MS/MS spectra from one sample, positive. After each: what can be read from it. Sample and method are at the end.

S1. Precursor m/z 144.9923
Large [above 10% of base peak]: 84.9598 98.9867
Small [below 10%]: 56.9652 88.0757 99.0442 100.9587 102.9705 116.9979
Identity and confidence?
Reads as inorganic or metal-containing ion. Estimated probability 0.80. The spectrum may be mixed. RT 9.2 min. Energy setting: 32.

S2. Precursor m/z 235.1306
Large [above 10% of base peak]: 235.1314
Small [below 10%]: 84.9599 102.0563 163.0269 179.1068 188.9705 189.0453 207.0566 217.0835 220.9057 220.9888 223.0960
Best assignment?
Ion formula probably C12H20NaO3+. This scan alone may not settle the call. RT 9.3 min. Energy setting: 32.

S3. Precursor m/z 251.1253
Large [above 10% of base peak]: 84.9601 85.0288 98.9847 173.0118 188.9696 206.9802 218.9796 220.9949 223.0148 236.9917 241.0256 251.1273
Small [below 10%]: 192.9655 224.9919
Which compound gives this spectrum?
Fragments with one fitting formula: 85.0288 C4H5O2+. Formula: undetermined. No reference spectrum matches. The spectrum may be mixed. RT 9.2 min. Energy setting: 32.

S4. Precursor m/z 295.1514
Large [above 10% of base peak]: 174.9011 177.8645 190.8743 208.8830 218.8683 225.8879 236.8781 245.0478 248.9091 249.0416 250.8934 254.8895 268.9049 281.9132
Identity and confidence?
Reads as inorganic or metal-containing ion. Estimated probability 0.80. The spectrum may be mixed. RT 9.3 min. Energy setting: 32.

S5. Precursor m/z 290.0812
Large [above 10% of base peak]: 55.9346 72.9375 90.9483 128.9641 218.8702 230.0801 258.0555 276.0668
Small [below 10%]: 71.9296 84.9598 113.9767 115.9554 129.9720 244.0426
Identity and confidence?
Likely iron adduct ion: FeC11H22O5+. Estimated probability 0.92. RT 9.2 min. Energy setting: 32.

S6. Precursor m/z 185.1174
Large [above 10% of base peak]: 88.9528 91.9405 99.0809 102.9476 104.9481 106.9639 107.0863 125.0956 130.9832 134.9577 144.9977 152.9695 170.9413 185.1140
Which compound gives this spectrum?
Mass differences fit C2H4O2 to 125.0956. Fragments with one fitting formula: 99.0809 C6H11O+. Formula: undetermined. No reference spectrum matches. The spectrum may be mixed. RT 9.2 min. Energy setting: 32.

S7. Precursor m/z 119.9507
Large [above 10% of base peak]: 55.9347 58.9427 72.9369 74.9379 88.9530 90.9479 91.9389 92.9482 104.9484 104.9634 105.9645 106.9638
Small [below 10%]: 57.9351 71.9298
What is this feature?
Reads as inorganic or metal-containing ion. Estimated probability 0.80. The spectrum may be mixed. RT 9.2 min. Energy setting: 32.

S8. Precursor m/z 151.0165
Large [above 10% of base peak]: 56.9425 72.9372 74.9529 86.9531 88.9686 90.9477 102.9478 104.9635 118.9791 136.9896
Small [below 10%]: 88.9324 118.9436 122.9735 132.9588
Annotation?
Reads as inorganic or metal-containing ion. Estimated probability 0.80. The spectrum may be mixed. RT 9.3 min. Energy setting: 32.

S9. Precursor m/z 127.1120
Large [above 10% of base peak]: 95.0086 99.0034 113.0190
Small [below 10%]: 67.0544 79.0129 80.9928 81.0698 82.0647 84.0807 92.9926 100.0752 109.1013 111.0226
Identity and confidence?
Ion formula probably C8H15O+. Much of the strong signal is not assigned to this ion. The spectrum may be mixed. RT 9.2 min. Energy setting: 32.

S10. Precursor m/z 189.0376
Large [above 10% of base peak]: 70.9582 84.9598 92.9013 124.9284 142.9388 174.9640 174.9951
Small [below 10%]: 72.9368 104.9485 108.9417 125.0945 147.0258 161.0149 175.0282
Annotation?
Reads as inorganic or metal-containing ion. Estimated probability 0.80. The spectrum may be mixed. RT 9.2 min. Energy setting: 32.

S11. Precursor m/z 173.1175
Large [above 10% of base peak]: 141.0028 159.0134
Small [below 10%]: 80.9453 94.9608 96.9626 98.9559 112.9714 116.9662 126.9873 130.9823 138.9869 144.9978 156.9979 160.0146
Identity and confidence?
Composition C9H17O3+; not identified further. Possibly formed in the source. Much of the strong signal is not assigned to this ion. The spectrum may be mixed. RT 9.2 min. Energy setting: 32.

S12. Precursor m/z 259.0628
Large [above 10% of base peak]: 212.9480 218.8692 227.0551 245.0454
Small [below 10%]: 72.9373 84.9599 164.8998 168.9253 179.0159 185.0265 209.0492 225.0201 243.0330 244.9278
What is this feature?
Likely iron adduct ion: FeC7H22NO3Cl+. Estimated probability 0.60. The spectrum may be mixed. RT 9.2 min. Energy setting: 32.

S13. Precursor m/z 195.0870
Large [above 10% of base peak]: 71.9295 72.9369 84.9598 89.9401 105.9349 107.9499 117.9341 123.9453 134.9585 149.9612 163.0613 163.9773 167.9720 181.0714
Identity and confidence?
Mass differences fit CH4O to 163.0613. Formula: undetermined. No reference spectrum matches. The spectrum may be mixed. RT 9.2 min. Energy setting: 32.

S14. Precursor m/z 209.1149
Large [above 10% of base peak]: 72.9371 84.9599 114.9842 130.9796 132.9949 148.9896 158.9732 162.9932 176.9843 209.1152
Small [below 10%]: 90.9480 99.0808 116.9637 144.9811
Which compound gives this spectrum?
Composition C10H18NaO3+; not identified further. This ion alone may not settle the call. Much of the strong signal is not assigned to this ion. The spectrum may be mixed. RT 9.2 min. Energy setting: 32.

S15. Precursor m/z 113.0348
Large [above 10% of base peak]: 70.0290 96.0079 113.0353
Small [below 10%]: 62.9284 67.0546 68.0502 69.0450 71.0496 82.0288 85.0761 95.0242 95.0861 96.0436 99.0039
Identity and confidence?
Mass differences fit NH3 to 96.0079, HNCO to 70.0290, CO2 to 69.0450. [M+H]+ of C4H4N2O2; best candidate, uncertain: Uracil, O=c1cc[nH]c(=O)[nH]1. Estimated probability 0.65. The spectrum may be mixed. RT 9.3 min. Energy setting: 32.
Chance of each structure for C4H4N2O2 [M+H]+: Uracil, O=c1cc[nH]c(=O)[nH]1 (0.65) | not listed (0.35)

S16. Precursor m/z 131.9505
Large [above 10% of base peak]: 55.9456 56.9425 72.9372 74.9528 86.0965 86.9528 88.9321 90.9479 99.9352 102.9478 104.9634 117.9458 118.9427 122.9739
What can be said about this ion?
Reads as inorganic or metal-containing ion. Estimated probability 0.80. The spectrum may be mixed. RT 9.2 min. Energy setting: 32.

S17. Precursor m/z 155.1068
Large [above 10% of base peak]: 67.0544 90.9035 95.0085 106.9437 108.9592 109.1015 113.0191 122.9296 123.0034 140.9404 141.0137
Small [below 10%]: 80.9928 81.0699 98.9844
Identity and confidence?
Composition C9H15O2+; not identified further. This scan alone may not settle the call. Much of the strong signal is not assigned to this ion. The spectrum may be mixed. RT 9.2 min. Energy setting: 32.

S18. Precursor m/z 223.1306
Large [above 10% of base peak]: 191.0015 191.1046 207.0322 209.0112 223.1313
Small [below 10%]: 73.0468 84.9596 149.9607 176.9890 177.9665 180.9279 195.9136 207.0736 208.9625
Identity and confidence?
Reads as siloxane background ion. Estimated probability 0.95. The spectrum may be mixed. RT 9.2 min. Energy setting: 32.

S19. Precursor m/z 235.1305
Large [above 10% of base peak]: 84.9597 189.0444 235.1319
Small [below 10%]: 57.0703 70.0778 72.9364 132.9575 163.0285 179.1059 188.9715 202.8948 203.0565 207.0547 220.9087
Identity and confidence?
Ion formula probably C12H20NaO3+. This scan alone may not settle the call. The spectrum may be mixed. RT 9.2 min. Energy setting: 32.

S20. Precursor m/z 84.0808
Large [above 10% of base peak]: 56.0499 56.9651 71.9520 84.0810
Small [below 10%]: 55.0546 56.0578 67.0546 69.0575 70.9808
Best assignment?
Mass differences fit C2H4 to 56.0499. Composition C5H10N+; not identified further. The spectrum may be mixed. RT 9.2 min. Energy setting: 32.

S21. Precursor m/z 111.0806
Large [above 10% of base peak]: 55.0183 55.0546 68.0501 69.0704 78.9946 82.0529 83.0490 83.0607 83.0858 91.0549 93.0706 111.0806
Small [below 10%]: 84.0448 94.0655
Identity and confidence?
Mass differences fit H2O to 93.0706, C2H4 to 83.0490, C2H2O to 69.0704. Likely formula C7H10O ([M+H]+, ion C7H11O+). The spectrum may be mixed. RT 9.2 min. Energy setting: 32.

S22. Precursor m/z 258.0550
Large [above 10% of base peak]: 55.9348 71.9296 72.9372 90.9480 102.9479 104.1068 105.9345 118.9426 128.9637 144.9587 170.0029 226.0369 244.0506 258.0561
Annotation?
Reads as inorganic or metal-containing ion. Estimated probability 0.80. RT 9.2 min. Energy setting: 32.

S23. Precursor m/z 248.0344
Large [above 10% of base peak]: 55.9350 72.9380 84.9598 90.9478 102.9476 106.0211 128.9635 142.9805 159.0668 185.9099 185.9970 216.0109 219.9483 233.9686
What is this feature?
Reads as inorganic or metal-containing ion. Estimated probability 0.80. RT 9.2 min. Energy setting: 32.

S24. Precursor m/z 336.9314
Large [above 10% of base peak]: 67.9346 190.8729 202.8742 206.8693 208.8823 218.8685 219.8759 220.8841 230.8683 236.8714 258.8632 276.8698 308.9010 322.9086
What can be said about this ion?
Reads as inorganic or metal-containing ion. Estimated probability 0.80. RT 9.2 min. Energy setting: 32.

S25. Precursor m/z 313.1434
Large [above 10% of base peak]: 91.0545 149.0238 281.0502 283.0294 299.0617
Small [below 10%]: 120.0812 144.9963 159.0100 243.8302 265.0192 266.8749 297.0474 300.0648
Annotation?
Fragments with one fitting formula: 120.0812 C8H10N+, 91.0545 C7H7+. Formula: undetermined. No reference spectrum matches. The spectrum may be mixed. RT 9.2 min. Energy setting: 32.

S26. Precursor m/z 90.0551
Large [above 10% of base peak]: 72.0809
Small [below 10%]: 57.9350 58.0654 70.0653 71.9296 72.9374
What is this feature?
Ion formula probably C3H8NO2+. Much of the strong signal is not assigned to this ion. The spectrum may be mixed. RT 9.3 min. Energy setting: 32.

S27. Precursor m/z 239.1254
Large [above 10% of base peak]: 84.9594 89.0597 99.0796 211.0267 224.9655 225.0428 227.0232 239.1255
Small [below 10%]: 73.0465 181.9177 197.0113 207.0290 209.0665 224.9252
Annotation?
Reads as siloxane background ion. Estimated probability 0.95. The spectrum may be mixed. RT 9.2 min. Energy setting: 32.

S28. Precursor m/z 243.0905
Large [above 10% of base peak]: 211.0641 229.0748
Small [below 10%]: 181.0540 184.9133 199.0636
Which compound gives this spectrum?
Reads as metal adduct ion. Estimated probability 0.89. RT 9.2 min. Energy setting: 32.

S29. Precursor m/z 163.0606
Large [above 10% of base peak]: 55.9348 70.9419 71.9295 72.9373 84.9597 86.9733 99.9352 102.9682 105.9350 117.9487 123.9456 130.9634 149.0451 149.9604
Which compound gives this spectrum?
Reads as inorganic or metal-containing ion. Estimated probability 0.80. The spectrum may be mixed. RT 9.2 min. Energy setting: 32.

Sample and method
Organism or sample type: Homo sapiens
Instrument: Thermo Q Exactive HF-X Orbitrap
Run type: standard
Material: NIST SRM 1950 blood plasma
This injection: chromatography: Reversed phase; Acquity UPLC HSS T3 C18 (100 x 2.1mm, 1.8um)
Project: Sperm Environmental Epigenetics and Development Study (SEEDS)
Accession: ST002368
